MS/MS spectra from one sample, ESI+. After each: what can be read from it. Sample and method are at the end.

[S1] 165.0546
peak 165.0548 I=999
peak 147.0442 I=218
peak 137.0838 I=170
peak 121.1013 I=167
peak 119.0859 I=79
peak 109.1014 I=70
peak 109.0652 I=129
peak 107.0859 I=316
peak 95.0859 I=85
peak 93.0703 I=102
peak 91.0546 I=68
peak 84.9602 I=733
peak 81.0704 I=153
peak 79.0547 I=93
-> Best ion formula, uncertain: C9H9O3+. RT 9.6 min.

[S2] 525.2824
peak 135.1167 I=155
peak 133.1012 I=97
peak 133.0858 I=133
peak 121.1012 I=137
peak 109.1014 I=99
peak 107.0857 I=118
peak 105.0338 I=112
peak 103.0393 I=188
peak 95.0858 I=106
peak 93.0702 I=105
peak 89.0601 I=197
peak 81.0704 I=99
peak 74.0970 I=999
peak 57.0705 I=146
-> Best ion formula, uncertain: C29H42NaO7+. Another ion of the same compound would help confirm this. Estimated probability 0.69. RT 9.6 min.
Fragment ions: 57.0705: C4H9+; 81.0704: C6H9+; 93.0702: C7H9+; 95.0858: C7H11+; 103.0393: C4H7O3+; 105.0338: C7H5O+; 107.0857: C8H11+; 109.1014: C8H13+; 135.1167: C10H15+

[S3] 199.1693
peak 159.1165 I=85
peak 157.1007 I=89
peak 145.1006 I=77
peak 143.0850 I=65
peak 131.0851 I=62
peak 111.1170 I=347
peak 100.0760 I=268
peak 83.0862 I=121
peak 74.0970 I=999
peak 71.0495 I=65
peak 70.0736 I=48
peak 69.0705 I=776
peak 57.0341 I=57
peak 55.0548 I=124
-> The ion is C12H23O2+. Estimated probability 0.98. RT 9.8 min.
Chance of each structure: 0.12 CC(C)C(=O)OCC(C)(C)C(O)C(C)C as [M+H-H2O]+; 0.03 [(E)-6-methylhept-4-enyl] 2-methylpropanoate, CC(C)C=CCCCOC(=O)C(C)C as [M+H]+; 0.85 not listed
Fragment ions: 55.0548: C4H7+; 57.0341: C3H5O+; 69.0705: C5H9+; 71.0495: C4H7O+; 83.0862: C6H11+; 111.1170: C8H15+

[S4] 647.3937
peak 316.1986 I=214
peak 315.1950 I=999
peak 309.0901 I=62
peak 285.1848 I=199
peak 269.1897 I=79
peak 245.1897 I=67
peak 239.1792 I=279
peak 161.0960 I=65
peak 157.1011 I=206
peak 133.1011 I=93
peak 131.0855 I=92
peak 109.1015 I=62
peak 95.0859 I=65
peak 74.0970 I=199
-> Best ion formula, uncertain: C40H55O7+. Another ion of the same compound would help confirm this. Estimated probability 0.60. RT 9.6 min.
Fragment ions: 95.0859: C7H11+; 109.1015: C8H13+; 131.0855: C10H11+; 157.1011: C12H13+; 161.0960: C11H13O+; 239.1792: C18H23+; 245.1897: C17H25O+; 269.1897: C19H25O+; 285.1848: C19H25O2+; 315.1950: C20H27O3+

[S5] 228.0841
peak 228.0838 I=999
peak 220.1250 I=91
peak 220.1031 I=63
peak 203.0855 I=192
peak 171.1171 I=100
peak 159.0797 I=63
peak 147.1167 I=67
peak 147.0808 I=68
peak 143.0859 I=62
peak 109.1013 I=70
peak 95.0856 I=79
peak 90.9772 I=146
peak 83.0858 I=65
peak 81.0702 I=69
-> Fragments with one fitting formula: 143.0859 C11H11+. Formula: undetermined. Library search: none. RT 10.0 min.

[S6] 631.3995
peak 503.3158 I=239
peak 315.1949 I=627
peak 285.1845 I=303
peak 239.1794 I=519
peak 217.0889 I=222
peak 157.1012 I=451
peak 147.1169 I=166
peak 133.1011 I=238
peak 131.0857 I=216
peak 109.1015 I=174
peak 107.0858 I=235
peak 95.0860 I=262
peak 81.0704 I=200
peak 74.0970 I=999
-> Best ion formula, uncertain: C40H55O6+. Another ion of the same compound would help confirm this. Estimated probability 0.51. RT 9.6 min.
Fragment ions: 81.0704: C6H9+; 95.0860: C7H11+; 107.0858: C8H11+; 109.1015: C8H13+; 131.0857: C10H11+; 147.1169: C11H15+; 157.1012: C12H13+; 239.1794: C18H23+; 285.1845: C19H25O2+; 315.1949: C20H27O3+; 503.3158: C33H43O4+

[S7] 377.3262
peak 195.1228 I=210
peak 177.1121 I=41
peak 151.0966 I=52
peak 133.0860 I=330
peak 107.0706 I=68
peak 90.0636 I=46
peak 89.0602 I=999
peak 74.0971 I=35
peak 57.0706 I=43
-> Tentatively 2-[2-[2-(2-tridecoxyethoxy)ethoxy]ethoxy]ethanol, CCCCCCCCCCCCCOCCOCCOCCOCCO or a related isomer (C21H44O5, [M+H]+). Likely class: Organooxygen compounds. Estimated probability 0.57. RT 9.9 min.
Chance of each structure for C21H44O5 [M+H]+: 0.57 2-[2-[2-(2-tridecoxyethoxy)ethoxy]ethoxy]ethanol, CCCCCCCCCCCCCOCCOCCOCCOCCO; 0.43 not listed
Fragment ions: 57.0706: C4H9+; 107.0706: C4H11O3+; 151.0966: C6H15O4+; 195.1228: C8H19O5+

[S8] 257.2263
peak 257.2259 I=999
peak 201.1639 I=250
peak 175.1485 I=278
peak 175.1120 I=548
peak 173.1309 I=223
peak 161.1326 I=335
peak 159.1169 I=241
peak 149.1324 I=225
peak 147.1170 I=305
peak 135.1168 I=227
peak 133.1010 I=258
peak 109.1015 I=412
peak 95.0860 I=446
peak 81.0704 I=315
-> The ion is C19H29+. Estimated probability 1.00. RT 9.9 min.
Chance of each structure: 0.08 Androstane-3,17-diol, CC12CCC3C(CCC4CC(O)CCC43C)C1CCC2O as [M+H-2H2O]+; 0.08 CC12CCCC1C1CC=C3CC(O)CCC3(C)C1CC2 as [M+H-H2O]+; 0.08 CC12CCCC=C1CCC1C2CCC2(C)C(O)CCC12 as [M+H-H2O]+; 0.76 not listed
Fragment ions: 81.0704: C6H9+; 95.0860: C7H11+; 109.1015: C8H13+; 135.1168: C10H15+; 147.1170: C11H15+; 149.1324: C11H17+; 159.1169: C12H15+; 161.1326: C12H17+; 175.1485: C13H19+; 201.1639: C15H21+; 257.2259: C19H29+ precursor

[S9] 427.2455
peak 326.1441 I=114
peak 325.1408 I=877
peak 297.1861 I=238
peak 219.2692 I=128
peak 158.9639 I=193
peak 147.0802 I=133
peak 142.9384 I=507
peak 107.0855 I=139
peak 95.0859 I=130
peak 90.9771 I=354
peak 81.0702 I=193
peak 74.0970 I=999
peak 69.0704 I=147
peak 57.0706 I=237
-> C24H36NaO5+; most likely C24H36O5 as [M+Na]+. No structure assigned. Another ion of the same compound would help confirm this. Estimated probability 0.70. RT 9.8 min.
Fragment ions: 57.0706: C4H9+; 69.0704: C5H9+; 81.0702: C6H9+; 95.0859: C7H11+; 107.0855: C8H11+; 147.0802: C10H11O+; 297.1861: C20H25O2+; 325.1408: C18H22NaO4+

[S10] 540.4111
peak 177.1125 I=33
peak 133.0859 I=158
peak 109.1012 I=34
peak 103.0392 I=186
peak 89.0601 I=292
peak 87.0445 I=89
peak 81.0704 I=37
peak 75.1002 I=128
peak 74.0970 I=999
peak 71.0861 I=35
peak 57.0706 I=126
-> Best ion formula, uncertain: C27H58NO9+. Estimated probability 0.53. RT 9.8 min.
Fragment ions: 57.0706: C4H9+; 87.0445: C4H7O2+; 89.0601: C4H9O2+; 103.0392: C4H7O3+

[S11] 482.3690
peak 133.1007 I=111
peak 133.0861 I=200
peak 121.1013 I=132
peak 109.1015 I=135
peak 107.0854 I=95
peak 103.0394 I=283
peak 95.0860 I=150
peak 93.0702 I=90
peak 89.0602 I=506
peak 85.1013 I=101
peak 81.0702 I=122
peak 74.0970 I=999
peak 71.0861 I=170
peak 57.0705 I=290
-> The ion is C24H52NO8+. This scan alone may not settle the call. Estimated probability 0.97. RT 9.7 min.
Fragment ions: 57.0705: C4H9+; 71.0861: C5H11+; 81.0702: C6H9+; 85.1013: C6H13+; 89.0602: C4H9O2+; 93.0702: C7H9+; 95.0860: C7H11+; 103.0394: C4H7O3+; 107.0854: C8H11+; 109.1015: C8H13+

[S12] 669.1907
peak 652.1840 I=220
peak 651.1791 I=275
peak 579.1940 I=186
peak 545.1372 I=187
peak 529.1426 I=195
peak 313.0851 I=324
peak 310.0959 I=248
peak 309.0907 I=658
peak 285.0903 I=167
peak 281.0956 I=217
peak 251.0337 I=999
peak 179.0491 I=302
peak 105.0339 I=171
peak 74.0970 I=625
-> Formula: undetermined. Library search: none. RT 9.6 min.

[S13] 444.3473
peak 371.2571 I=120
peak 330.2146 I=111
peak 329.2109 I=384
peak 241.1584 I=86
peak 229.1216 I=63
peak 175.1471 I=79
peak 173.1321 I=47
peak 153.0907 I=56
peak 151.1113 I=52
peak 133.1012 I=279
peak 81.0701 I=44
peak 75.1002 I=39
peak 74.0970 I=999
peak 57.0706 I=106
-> C28H46NO3+; most likely C28H45NO3 as [M+H]+. No structure assigned. Estimated probability 0.78. RT 9.7 min.
Chance of each structure for C28H45NO3 [M+H]+: 0.15 CC(C)CNC(=O)CCC(C)C1CCC2C3C(=O)CC4CC(=O)CCC4(C)C3CCC12C (in silico); 0.03 CC1CC2NC(=O)C=CC2(C)C2CCC3(C)C(C(C)CCC(=O)OC(C)(C)C)CCC3C12; 0.82 not listed
Fragment ions: 57.0706: C4H9+; 74.0970: C4H12N+; 81.0701: C6H9+; 151.1113: C10H15O+; 153.0907: C9H13O2+; 173.1321: C13H17+; 241.1584: C17H21O+; 329.2109: C21H29O3+

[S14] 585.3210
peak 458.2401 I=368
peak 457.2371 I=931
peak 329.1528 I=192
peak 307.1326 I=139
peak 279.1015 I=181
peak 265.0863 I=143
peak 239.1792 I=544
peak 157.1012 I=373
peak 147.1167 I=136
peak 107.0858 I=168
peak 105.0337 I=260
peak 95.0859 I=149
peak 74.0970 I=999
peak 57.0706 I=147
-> Fragments with one fitting formula: 157.1012 C12H13+, 147.1167 C11H15+, 107.0858 C8H11+, 95.0859 C7H11+. Formula: undetermined. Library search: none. RT 9.6 min.

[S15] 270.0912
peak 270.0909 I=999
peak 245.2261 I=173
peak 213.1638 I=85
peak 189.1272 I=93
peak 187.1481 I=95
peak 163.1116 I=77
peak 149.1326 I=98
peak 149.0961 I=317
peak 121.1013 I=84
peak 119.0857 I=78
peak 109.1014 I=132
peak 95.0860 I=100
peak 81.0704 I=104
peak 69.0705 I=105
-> Fragments with one fitting formula: 149.1326 C11H17+, 149.0961 C10H13O+, 119.0857 C9H11+, 109.1014 C8H13+, 95.0860 C7H11+. Formula: undetermined. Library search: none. RT 9.9 min.

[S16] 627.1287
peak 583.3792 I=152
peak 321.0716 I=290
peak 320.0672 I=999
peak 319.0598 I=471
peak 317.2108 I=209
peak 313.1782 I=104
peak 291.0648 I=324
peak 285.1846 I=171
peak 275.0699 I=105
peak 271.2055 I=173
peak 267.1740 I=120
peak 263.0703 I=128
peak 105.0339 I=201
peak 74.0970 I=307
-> Fragments with one fitting formula: 74.0970 C4H12N+. Formula: undetermined. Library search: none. RT 9.6 min.

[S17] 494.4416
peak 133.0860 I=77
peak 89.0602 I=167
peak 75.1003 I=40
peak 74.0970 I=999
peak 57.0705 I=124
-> Best ion formula, uncertain: C27H60NO6+. Estimated probability 0.81. RT 10.0 min.
Fragment ions: 57.0705: C4H9+

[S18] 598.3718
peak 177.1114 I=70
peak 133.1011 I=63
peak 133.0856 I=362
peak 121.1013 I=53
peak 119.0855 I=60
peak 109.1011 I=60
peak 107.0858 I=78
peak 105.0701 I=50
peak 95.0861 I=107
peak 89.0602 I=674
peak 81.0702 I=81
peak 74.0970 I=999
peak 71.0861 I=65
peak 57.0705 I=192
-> Fragments with one fitting formula: 119.0855 C9H11+, 109.1011 C8H13+, 107.0858 C8H11+, 105.0701 C8H9+, 89.0602 C4H9O2+, 81.0702 C6H9+, 71.0861 C5H11+. Formula: undetermined. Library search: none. RT 9.7 min.

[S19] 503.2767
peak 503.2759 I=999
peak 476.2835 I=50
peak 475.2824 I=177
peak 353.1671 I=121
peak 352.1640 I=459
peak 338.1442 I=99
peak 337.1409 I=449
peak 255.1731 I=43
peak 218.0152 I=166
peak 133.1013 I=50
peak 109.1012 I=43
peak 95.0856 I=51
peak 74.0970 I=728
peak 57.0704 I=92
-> Mass differences fit CO to 475.2824. Fragments with one fitting formula: 109.1012 C8H13+, 95.0856 C7H11+, 74.0970 C4H12N+, 57.0704 C4H9+. Formula: undetermined. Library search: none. RT 9.8 min.

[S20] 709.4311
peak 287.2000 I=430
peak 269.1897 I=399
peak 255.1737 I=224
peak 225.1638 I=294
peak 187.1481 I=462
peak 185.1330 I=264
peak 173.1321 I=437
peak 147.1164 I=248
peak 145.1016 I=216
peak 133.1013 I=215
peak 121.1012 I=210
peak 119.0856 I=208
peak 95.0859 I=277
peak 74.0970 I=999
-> Fragments with one fitting formula: 145.1016 C11H13+, 119.0856 C9H11+, 95.0859 C7H11+, 74.0970 C4H12N+. Formula: undetermined. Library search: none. RT 10.0 min.

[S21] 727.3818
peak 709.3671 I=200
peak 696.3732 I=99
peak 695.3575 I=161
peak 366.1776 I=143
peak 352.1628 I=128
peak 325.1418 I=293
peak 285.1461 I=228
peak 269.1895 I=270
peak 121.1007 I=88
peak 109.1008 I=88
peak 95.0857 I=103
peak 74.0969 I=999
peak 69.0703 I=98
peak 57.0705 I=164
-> Mass differences fit CH4O to 695.3575. Fragments with one fitting formula: 95.0857 C7H11+, 74.0969 C4H12N+, 69.0703 C5H9+. Formula: undetermined. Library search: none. RT 9.9 min.

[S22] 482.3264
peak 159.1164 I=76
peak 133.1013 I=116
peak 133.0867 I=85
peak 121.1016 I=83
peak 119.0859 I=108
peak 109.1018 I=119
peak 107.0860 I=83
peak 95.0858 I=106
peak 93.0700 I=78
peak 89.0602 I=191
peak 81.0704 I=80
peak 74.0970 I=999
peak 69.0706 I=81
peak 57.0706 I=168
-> Best ion formula, uncertain: C30H44NO4+. Estimated probability 0.86. RT 9.6 min.
Fragment ions: 57.0706: C4H9+; 69.0706: C5H9+; 81.0704: C6H9+; 93.0700: C7H9+; 95.0858: C7H11+; 107.0860: C8H11+; 109.1018: C8H13+; 119.0859: C9H11+; 159.1164: C12H15+

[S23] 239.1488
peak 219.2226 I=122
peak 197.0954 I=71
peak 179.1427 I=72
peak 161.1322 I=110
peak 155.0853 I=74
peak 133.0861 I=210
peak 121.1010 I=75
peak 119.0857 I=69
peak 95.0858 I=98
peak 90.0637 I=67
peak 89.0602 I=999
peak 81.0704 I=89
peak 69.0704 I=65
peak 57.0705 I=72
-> C10H23O6+; most likely C10H22O6 as [M+H]+. No structure assigned. Estimated probability 0.83. RT 9.9 min.
Chance of each structure for C10H22O6 [M+H]+: 0.35 pentaethylene glycol, OCCOCCOCCOCCOCCO; 0.65 not listed
Fragment ions: 57.0705: C4H9+; 69.0704: C5H9+; 81.0704: C6H9+; 89.0602: C4H9O2+; 95.0858: C7H11+; 119.0857: C9H11+

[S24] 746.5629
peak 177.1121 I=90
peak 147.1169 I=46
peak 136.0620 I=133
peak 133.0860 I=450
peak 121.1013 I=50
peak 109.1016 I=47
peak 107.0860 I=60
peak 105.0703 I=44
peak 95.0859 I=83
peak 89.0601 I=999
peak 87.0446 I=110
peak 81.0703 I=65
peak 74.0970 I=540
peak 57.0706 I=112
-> Best ion formula, uncertain: C37H80NO13+. Likely class: Organooxygen compounds. This scan alone may not settle the call. Estimated probability 0.88. RT 9.7 min.
Fragment ions: 57.0706: C4H9+; 81.0703: C6H9+; 87.0446: C4H7O2+; 89.0601: C4H9O2+; 95.0859: C7H11+; 105.0703: C8H9+; 107.0860: C8H11+; 109.1016: C8H13+; 147.1169: C11H15+; 177.1121: C8H17O4+

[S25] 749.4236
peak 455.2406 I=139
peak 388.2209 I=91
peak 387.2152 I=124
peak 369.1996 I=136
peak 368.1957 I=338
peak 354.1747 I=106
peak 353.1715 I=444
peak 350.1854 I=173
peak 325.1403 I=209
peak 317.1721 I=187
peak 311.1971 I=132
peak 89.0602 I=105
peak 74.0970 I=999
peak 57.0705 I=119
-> Fragments with one fitting formula: 89.0602 C4H9O2+. Formula: undetermined. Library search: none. RT 9.9 min.

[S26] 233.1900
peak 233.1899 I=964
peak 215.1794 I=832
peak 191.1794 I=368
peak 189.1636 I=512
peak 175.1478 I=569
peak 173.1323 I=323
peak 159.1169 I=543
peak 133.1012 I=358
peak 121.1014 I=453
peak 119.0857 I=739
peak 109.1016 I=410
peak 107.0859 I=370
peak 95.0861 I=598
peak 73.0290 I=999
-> The ion is C16H25O+. Estimated probability 1.00. RT 9.8 min.
Fragment ions: 95.0861: C7H11+; 107.0859: C8H11+; 109.1016: C8H13+; 119.0857: C9H11+; 159.1169: C12H15+; 173.1323: C13H17+; 175.1478: C13H19+; 189.1636: C14H21+; 191.1794: C14H23+; 215.1794: C16H23+; 233.1899: C16H25O+ precursor

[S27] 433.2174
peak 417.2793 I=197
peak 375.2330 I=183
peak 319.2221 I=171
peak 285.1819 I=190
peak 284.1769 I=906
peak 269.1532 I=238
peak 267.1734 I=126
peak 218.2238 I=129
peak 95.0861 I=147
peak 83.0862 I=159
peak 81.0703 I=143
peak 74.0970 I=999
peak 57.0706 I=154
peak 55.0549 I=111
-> Fragments with one fitting formula: 81.0703 C6H9+. Formula: undetermined. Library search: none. RT 9.8 min.

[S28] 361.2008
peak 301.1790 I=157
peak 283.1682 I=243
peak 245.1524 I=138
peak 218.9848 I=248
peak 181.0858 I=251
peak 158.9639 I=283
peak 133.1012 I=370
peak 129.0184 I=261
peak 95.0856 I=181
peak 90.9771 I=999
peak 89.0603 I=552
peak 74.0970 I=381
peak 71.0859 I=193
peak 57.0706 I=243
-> Best ion formula, uncertain: C21H29O5+. Estimated probability 0.83. RT 9.8 min.
Fragment ions: 57.0706: C4H9+; 71.0859: C5H11+; 95.0856: C7H11+; 129.0184: C5H5O4+; 181.0858: C10H13O3+

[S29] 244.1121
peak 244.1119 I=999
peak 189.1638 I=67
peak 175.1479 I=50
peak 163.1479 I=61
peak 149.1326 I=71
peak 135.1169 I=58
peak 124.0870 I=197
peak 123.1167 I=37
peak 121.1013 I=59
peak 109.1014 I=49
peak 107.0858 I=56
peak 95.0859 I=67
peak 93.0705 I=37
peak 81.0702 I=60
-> Fragments with one fitting formula: 124.0870 C6H10N3+, 123.1167 C9H15+, 109.1014 C8H13+, 107.0858 C8H11+, 95.0859 C7H11+, 81.0702 C6H9+. Formula: undetermined. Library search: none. RT 9.8 min.

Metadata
Source given for the study: environmental samples
Acquired on: Q Exactive HF
Preparation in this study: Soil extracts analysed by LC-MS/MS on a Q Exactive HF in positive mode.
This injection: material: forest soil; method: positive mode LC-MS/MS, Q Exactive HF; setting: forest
Project: Tuebingen Forest Soil Meta-Metabolome
Repository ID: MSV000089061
